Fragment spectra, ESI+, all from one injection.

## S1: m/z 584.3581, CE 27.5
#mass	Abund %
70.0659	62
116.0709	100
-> Ion formula probably C34H50NO7+. Confidence 0.89.
Annotated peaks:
70.0659 C4H8N+
116.0709 C5H10NO2+
Candidates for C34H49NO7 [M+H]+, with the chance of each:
C=C(CCC(C)C1CCC2C3=C(C(=O)C(O)C21C)C1(C)CCC(O)C(C)C1CC3=O)C(C)C(=O)N1CCCC1C(=O)O (in silico): 10%
C=C(CCC(C)C1CCC2C3=C(C(=O)CC21C)C1(C)CCC(O)C(C)(O)C1CC3=O)C(C)C(=O)N1CCCC1C(=O)O (in silico): 3%
not listed: 87%

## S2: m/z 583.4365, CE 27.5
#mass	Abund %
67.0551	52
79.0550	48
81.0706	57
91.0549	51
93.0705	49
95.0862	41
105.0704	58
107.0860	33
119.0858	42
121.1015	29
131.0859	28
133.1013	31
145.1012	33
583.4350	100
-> Ion formula probably C37H59O5+.
Annotated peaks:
67.0551 C5H7+
79.0550 C6H7+
81.0706 C6H9+
91.0549 C7H7+
93.0705 C7H9+
95.0862 C7H11+
105.0704 C8H9+
107.0860 C8H11+
119.0858 C9H11+
121.1015 C9H13+
131.0859 C10H11+
133.1013 C10H13+
145.1012 C11H13+
583.4350 C37H59O5+ precursor

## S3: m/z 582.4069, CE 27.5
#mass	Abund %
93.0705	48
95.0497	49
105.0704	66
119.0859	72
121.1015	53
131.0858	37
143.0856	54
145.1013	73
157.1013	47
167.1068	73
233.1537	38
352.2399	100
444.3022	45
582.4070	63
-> Low-mass fragments fit 157.1013 C12H13+, 145.1013 C11H13+, 143.0856 C11H11+, 131.0858 C10H11+, 121.1015 C9H13+, 119.0859 C9H11+, 105.0704 C8H9+, 95.0497 C6H7O+, 93.0705 C7H9+. Formula candidates: C36H57NO3P+ (100% of fragment height).

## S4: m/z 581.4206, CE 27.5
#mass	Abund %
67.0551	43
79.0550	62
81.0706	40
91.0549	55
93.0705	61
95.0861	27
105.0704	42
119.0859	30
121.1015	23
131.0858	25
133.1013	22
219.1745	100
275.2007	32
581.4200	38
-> Formula candidates: C37H57O5+ (84% of fragment height). If C37H57O5+: peaks explained: 275.2007 C18H27O2+, 219.1745 C15H23O+, 133.1013 C10H13+, 131.0858 C10H11+, 121.1015 C9H13+, 119.0859 C9H11+, 105.0704 C8H9+, 95.0861 C7H11+, 93.0705 C7H9+, 91.0549 C7H7+, 81.0706 C6H9+, 79.0550 C6H7+, 67.0551 C5H7+.

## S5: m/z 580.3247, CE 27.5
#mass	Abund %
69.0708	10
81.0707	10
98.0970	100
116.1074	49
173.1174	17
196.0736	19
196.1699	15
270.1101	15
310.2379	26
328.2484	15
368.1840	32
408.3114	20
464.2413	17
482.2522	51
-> Formula candidates: C27H51NO10P+ (86% of fragment height). If right, neutral C27H50NO10P, [M+H]+. If C27H51NO10P+: peaks explained: 482.2522 C21H41NO9P+, 464.2413 C21H39NO8P+, 408.3114 C24H42NO4+, 368.1840 C15H31NO7P+, 328.2484 C18H34NO4+, 310.2379 C18H32NO3+, 270.1101 C9H21NO6P+, 196.1699 C12H22NO+, 196.0736 C6H15NO4P+, 173.1174 C9H17O3+, 116.1074 C6H14NO+, 98.0970 C6H12N+, 81.0707 C6H9+, 69.0708 C5H9+.

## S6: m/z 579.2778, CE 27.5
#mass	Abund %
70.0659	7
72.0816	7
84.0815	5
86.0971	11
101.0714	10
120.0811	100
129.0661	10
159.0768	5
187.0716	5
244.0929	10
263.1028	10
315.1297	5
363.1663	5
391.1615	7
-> Likely formula C26H38N6O9 ([M+H]+, ion C26H39N6O9+). Confidence 0.74.
Annotated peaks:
70.0659 C4H8N+
72.0816 C4H10N+
84.0815 C5H10N+
86.0971 C5H12N+
101.0714 C4H9N2O+
120.0811 C8H10N+
129.0661 C5H9N2O2+
159.0768 C6H11N2O3+
187.0716 C7H11N2O4+
244.0929 C9H14N3O5+
263.1028 C13H15N2O4+
391.1615 C18H23N4O6+ (loss of C8H16N2O3)

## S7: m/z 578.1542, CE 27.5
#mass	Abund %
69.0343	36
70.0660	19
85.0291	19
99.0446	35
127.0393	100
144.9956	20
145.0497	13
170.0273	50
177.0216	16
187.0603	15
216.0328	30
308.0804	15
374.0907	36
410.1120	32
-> Ion formula probably C23H32NO14S+. Confidence 0.86.
Annotated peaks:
69.0343 C4H5O+
70.0660 C4H8N+
85.0291 C4H5O2+
99.0446 C5H7O2+
127.0393 C6H7O3+
144.9956 C5H5O3S+
145.0497 C6H9O4+
170.0273 C7H8NO2S+
177.0216 C6H9O4S+
187.0603 C8H11O5+
216.0328 C8H10NO4S+
308.0804 C11H18NO7S+
374.0907 C15H20NO8S+
410.1120 C15H24NO10S+ (loss of C8H8O4)

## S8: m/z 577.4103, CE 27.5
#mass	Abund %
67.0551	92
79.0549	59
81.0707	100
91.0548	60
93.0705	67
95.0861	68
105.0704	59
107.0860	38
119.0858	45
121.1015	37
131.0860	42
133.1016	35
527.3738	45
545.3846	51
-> Likely formula C34H56O7 ([M+H]+, ion C34H57O7+). Confidence 0.76.
Annotated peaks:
67.0551 C5H7+
79.0549 C6H7+
81.0707 C6H9+
91.0548 C7H7+
93.0705 C7H9+
95.0861 C7H11+
105.0704 C8H9+
107.0860 C8H11+
119.0858 C9H11+
121.1015 C9H13+
131.0860 C10H11+
133.1016 C10H13+
527.3738 C33H51O5+ (loss of CH6O2)
545.3846 C33H53O6+ (loss of CH4O)

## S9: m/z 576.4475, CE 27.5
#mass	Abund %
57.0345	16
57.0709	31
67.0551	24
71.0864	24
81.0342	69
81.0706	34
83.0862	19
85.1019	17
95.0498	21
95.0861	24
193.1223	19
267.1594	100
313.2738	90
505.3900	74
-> Ion formula probably C31H62NO8+.
Annotated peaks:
57.0345 C3H5O+
57.0709 C4H9+
67.0551 C5H7+
71.0864 C5H11+
81.0342 C5H5O+
81.0706 C6H9+
83.0862 C6H11+
85.1019 C6H13+
95.0498 C6H7O+
95.0861 C7H11+
193.1223 C12H17O2+
267.1594 C15H23O4+
313.2738 C19H37O3+
505.3900 C31H53O5+ (loss of H9NO3)

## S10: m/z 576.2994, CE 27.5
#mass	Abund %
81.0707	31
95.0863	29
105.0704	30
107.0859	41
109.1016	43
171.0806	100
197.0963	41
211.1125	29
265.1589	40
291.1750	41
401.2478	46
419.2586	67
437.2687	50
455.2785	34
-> Formula candidates: C31H46NO7S+ (95% of fragment height). If right, neutral C31H45NO7S, [M+H]+. If C31H46NO7S+: fragment formulas: 437.2687 C28H37O4+, 419.2586 C28H35O3+, 401.2478 C28H33O2+, 291.1750 C21H23O+, 265.1589 C19H21O+, 211.1125 C15H15O+, 197.0963 C14H13O+, 171.0806 C12H11O+, 109.1016 C8H13+, 107.0859 C8H11+, 105.0704 C8H9+, 95.0863 C7H11+, 81.0707 C6H9+.

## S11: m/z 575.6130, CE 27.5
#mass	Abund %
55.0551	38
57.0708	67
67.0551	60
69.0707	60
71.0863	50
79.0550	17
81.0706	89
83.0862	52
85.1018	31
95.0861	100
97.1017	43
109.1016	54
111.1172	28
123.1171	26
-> Ion formula probably C40H79O+. Confidence 0.81.
Annotated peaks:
55.0551 C4H7+
57.0708 C4H9+
67.0551 C5H7+
69.0707 C5H9+
71.0863 C5H11+
79.0550 C6H7+
81.0706 C6H9+
83.0862 C6H11+
85.1018 C6H13+
95.0861 C7H11+
97.1017 C7H13+
109.1016 C8H13+
111.1172 C8H15+
123.1171 C9H15+

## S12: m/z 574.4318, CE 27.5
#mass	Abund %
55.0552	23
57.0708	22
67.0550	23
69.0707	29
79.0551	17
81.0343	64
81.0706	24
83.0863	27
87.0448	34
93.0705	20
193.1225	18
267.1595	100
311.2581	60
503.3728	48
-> Ion formula probably C31H60NO8+.
Annotated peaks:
55.0552 C4H7+
57.0708 C4H9+
67.0550 C5H7+
69.0707 C5H9+
79.0551 C6H7+
81.0343 C5H5O+
81.0706 C6H9+
83.0863 C6H11+
87.0448 C4H7O2+
93.0705 C7H9+
193.1225 C12H17O2+
267.1595 C15H23O4+
311.2581 C19H35O3+
503.3728 C31H51O5+ (loss of H9NO3)

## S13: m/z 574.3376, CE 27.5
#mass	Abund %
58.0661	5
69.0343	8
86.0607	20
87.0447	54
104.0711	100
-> Ion formula probably C32H48NO8+. Confidence 0.78.
Annotated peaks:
58.0661 C3H8N+
69.0343 C4H5O+
86.0607 C4H8NO+
87.0447 C4H7O2+
104.0711 C4H10NO2+

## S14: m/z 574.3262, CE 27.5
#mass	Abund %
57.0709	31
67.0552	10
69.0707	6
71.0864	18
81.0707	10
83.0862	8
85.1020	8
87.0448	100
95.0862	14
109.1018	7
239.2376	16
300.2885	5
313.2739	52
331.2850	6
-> Low-mass fragments fit 109.1018 C8H13+, 95.0862 C7H11+, 87.0448 C4H7O2+, 85.1020 C6H13+, 83.0862 C6H11+, 81.0707 C6H9+.

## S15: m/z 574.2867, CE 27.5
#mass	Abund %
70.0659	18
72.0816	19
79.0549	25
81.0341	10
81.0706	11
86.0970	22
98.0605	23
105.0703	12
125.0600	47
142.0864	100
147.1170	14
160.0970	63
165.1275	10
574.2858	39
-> Formula candidates: C27H44NO12+ (90% of fragment height). If C27H44NO12+: fragment formulas: 165.1275 C11H17O+, 160.0970 C7H14NO3+, 147.1170 C11H15+, 142.0864 C7H12NO2+, 125.0600 C7H9O2+, 105.0703 C8H9+, 98.0605 C5H8NO+, 86.0970 C5H12N+, 81.0706 C6H9+, 81.0341 C5H5O+, 79.0549 C6H7+, 72.0816 C4H10N+, 70.0659 C4H8N+.

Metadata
Organism listed for the study: Lycium chinense
MS platform: Q Exactive
Data set: Reference metabolome of Lycium chinense, several tissues, redundant spectra removed
